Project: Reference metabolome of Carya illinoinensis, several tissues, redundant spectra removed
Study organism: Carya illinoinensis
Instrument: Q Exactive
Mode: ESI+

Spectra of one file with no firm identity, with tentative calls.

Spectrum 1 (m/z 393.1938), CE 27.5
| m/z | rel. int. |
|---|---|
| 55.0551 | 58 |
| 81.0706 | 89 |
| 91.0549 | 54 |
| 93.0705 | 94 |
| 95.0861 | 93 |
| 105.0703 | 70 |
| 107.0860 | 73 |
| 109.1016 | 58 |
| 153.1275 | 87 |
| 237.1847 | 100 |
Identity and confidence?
Fragments with one fitting formula: 153.1275 C10H17O+, 109.1016 C8H13+, 107.0860 C8H11+, 105.0703 C8H9+, 95.0861 C7H11+.

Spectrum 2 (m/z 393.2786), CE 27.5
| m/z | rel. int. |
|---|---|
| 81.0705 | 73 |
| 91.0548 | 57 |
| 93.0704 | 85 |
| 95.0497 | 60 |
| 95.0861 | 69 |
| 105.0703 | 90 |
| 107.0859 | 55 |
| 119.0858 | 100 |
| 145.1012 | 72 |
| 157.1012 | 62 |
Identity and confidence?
Fragments: 119.0858 C9H11+, 105.0703 C8H9+, 93.0704 C7H9+, 81.0705 C6H9+. C27H37O2+; most likely C27H36O2 as [M+H]+. No structure assigned.
Candidates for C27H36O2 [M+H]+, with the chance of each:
3-hydroxy-10'-apo-alpha-carotenal, CC(C=CC=O)=CC=CC=C(C)C=CC=C(C)C=CC1C(C)=CC(O)CC1(C)C 37%
something else 63%

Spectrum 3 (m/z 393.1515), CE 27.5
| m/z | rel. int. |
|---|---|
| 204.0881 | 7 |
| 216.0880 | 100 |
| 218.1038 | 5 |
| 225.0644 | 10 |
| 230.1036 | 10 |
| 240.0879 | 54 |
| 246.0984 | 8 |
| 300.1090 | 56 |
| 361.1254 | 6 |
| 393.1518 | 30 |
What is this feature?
Fragment formulas: 300.1090 C14H14N5O3+, 240.0879 C12H10N5O+, 216.0880 C10H10N5O+. Tentatively COC(=O)NC(C(=O)OC)C(O)Cc1c(C)nc2n(C)c3nc[nH]c3c(=O)n12 (C16H20N6O6, [M+H]+).
Candidates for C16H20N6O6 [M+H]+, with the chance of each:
COC(=O)NC(C(=O)OC)C(O)Cc1c(C)nc2n(C)c3nc[nH]c3c(=O)n12 66%
COC(=O)NC(CC(O)c1c(C)nc2n(C)c3nc[nH]c3c(=O)n12)C(=O)OC (in silico) 3%
something else 31%

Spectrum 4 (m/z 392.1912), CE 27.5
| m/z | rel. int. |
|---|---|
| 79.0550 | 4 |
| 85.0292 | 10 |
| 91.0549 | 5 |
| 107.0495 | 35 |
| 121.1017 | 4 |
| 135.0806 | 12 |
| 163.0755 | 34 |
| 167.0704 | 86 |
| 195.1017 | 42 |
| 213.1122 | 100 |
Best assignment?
[M+NH4]+ of C17H26O9; a weak lead is Dihydrosyringin, COc1cc(CCCO)cc(OC)c1OC1OC(CO)C(O)C(O)C1O or something close to it.
Candidates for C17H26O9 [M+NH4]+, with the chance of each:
Dihydrosyringin, COc1cc(CCCO)cc(OC)c1OC1OC(CO)C(O)C(O)C1O 59%
something else 41%

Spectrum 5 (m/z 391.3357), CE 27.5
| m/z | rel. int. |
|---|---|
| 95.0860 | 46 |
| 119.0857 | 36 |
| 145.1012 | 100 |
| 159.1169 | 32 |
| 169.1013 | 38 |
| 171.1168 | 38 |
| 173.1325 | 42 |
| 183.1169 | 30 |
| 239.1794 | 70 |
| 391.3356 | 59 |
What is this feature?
Candidate ion formulas, none certain: C29H43+, score 0.83. Under C29H43+: fragment formulas: 239.1794 C18H23+, 173.1325 C13H17+, 145.1012 C11H13+, 95.0860 C7H11+.

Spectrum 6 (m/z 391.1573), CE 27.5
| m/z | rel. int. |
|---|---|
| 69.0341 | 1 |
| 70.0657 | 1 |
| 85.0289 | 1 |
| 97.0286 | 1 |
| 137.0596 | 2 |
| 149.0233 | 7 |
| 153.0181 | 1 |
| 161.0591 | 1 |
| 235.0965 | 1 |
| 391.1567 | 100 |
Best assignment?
Fragments with one fitting formula: 153.0181 C7H5O4+, 97.0286 C5H5O2+, 85.0289 C4H5O2+, 70.0657 C4H8N+. Commonly read as 70.0657 (proline immonium), though other structures fit.

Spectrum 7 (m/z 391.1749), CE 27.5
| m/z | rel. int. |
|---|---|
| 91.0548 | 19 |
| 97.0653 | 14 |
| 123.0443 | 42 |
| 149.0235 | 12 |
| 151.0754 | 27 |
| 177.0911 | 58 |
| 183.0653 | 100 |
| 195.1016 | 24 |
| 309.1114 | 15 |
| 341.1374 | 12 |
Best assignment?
Assigned ions: 183.0653 C9H11O4+, 177.0911 C11H13O2+, 151.0754 C9H11O2+, 123.0443 C7H7O2+. Ion formula probably C21H27O7+.

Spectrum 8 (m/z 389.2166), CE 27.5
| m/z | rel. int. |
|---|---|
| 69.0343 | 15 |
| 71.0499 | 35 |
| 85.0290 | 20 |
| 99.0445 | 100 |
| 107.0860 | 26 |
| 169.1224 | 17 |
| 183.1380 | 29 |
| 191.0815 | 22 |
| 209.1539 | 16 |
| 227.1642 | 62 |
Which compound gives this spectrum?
Precursor loses C6H10O5 to 227.1642, C6H12O6 to 209.1539. Fragment formulas: 227.1642 C13H23O3+, 99.0445 C5H7O2+, 71.0499 C4H7O+. C19H33O8+; most likely C19H32O8 as [M+H]+. No structure assigned.

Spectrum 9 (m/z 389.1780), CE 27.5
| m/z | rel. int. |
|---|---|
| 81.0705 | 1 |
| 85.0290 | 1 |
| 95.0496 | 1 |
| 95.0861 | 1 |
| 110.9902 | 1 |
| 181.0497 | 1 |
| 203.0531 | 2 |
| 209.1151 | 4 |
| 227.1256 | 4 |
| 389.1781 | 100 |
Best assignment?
Precursor loses C6H10O5 to 227.1256, C6H12O6 to 209.1151. Fragments with one fitting formula: 95.0861 C7H11+, 95.0496 C6H7O+, 85.0290 C4H5O2+.

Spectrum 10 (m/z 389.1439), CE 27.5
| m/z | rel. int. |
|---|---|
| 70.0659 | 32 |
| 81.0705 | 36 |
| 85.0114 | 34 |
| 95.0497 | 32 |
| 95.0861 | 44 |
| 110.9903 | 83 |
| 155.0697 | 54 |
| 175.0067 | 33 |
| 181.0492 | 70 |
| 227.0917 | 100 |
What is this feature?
Precursor loses C6H10O5 to 227.0917. Fragments with one fitting formula: 95.0497 C6H7O+.

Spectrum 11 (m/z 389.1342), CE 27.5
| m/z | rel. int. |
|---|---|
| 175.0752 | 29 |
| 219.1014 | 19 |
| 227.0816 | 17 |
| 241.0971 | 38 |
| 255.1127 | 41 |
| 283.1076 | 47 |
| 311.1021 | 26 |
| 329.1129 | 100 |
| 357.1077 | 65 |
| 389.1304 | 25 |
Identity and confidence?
Precursor loses CH4O to 357.1077, C2H4O2 to 329.1129, C6H10O5 to 227.0816. Peaks explained: 357.1077 C18H17N2O6+, 329.1129 C17H17N2O5+, 283.1076 C16H15N2O3+, 255.1127 C15H15N2O2+. C19H21N2O7+; most likely C19H20N2O7 as [M+H]+. No structure assigned.

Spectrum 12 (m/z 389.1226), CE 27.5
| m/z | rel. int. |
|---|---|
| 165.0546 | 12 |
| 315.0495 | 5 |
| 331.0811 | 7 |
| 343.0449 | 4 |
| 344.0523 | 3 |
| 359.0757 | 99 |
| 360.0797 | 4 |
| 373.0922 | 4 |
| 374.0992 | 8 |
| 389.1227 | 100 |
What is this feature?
Fragment formulas: 359.0757 C18H15O8+, 331.0811 C17H15O7+, 315.0495 C16H11O7+, 165.0546 C9H9O3+. [M+H]+ of C20H20O8; a weak lead is COc1ccc(-c2oc3c(OC)c(OC)cc(OC)c3c(=O)c2O)cc1OC or something close to it.
Candidates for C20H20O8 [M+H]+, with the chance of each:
COc1ccc(-c2oc3c(OC)c(OC)cc(OC)c3c(=O)c2O)cc1OC 24%
5-Hydroxy-3,7,8,3',4'-pentamethoxyflavone, COc1ccc(-c2oc3c(OC)c(OC)cc(O)c3c(=O)c2OC)cc1OC 15%
something else 61%

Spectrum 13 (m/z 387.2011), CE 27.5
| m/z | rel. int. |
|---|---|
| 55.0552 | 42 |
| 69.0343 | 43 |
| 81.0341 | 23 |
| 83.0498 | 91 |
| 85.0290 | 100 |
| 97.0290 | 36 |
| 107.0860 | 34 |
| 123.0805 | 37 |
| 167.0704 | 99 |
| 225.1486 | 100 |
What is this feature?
Precursor loses C6H10O5 to 225.1486. Peaks explained: 225.1486 C13H21O3+, 85.0290 C4H5O2+. C19H31O8+; most likely C19H30O8 as [M+H]+. No structure assigned.

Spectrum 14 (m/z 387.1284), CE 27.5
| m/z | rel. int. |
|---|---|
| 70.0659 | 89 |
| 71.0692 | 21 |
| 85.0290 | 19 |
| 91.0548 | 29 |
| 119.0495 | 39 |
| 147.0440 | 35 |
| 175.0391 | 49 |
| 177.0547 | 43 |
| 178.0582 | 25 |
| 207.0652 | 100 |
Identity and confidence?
Precursor loses C6H12O6 to 207.0652. Fragments with one fitting formula: 91.0548 C7H7+. Commonly read as 91.0548 (benzyl or tropylium), though other structures fit.

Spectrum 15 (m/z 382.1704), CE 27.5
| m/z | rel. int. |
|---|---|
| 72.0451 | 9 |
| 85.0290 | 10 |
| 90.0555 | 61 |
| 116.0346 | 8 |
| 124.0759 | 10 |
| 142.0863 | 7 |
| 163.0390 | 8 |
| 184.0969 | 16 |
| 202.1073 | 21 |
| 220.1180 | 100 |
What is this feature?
Precursor loses C6H10O5 to 220.1180, C6H12O6 to 202.1073. Assigned ions: 220.1180 C9H18NO5+, 202.1073 C9H16NO4+, 184.0969 C9H14NO3+, 90.0555 C3H8NO2+. [M+H]+ of C15H27NO10; a weak lead is CC(C)(COC1OC(CO)C(O)C(O)C1O)C(O)C(=O)NCCC(=O)O or something close to it.
Candidates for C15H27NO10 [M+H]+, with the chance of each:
CC(C)(COC1OC(CO)C(O)C(O)C1O)C(O)C(=O)NCCC(=O)O 22%
something else 78%
